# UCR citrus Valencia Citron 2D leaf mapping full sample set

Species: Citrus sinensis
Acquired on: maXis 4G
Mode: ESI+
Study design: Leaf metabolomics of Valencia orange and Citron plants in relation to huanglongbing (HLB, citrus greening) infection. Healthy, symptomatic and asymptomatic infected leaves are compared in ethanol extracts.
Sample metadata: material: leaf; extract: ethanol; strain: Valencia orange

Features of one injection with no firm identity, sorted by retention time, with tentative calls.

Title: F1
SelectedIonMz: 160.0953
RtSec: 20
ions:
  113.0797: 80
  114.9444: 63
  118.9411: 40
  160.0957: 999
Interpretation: Best ion formula, uncertain: C7H14NO3+. A better scan would help confirm this.

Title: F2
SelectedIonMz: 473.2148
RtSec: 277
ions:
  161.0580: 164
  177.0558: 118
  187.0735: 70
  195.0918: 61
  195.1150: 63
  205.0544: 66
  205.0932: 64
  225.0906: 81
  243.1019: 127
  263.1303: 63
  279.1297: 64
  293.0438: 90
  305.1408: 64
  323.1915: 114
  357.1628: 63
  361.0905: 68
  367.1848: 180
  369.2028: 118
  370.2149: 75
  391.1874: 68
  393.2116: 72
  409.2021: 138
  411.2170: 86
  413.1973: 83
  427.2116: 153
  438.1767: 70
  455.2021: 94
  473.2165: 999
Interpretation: Best ion formula, uncertain: C26H33O8+. A better scan would help confirm this.

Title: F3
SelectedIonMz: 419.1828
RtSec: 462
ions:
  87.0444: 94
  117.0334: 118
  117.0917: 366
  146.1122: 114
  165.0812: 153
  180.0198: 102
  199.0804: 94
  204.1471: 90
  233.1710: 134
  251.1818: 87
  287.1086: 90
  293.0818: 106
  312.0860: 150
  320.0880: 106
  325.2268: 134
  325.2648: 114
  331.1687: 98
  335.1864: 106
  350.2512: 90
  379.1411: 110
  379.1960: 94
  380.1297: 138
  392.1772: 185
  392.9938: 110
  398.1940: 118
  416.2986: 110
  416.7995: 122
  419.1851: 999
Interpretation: By mass alone: 117.0917 C6H13O2+, 87.0444 C4H7O2+. No formula scored well. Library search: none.

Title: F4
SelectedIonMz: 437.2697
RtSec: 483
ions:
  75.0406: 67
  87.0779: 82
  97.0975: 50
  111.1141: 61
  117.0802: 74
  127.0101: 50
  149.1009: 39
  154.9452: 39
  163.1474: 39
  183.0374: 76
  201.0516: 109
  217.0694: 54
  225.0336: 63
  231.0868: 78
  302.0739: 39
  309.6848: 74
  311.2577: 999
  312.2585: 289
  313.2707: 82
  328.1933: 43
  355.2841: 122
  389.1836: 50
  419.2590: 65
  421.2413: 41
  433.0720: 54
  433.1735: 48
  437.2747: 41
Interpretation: Ion C21H42O7P+, likely [M+H]+ of C21H41O7P; structure open. A better scan would help confirm this.
Peak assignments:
355.2841 = C21H39O4+ (H3O3P lost)
313.2707 = C19H37O3+
311.2577 = C19H35O3+
201.0516 = C5H14O6P+
Possible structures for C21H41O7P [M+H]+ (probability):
CCCCCCC=CCCCCCCCC(=O)OCC(O)COP(=O)(O)OCC (in silico) 0.14
something else 0.86
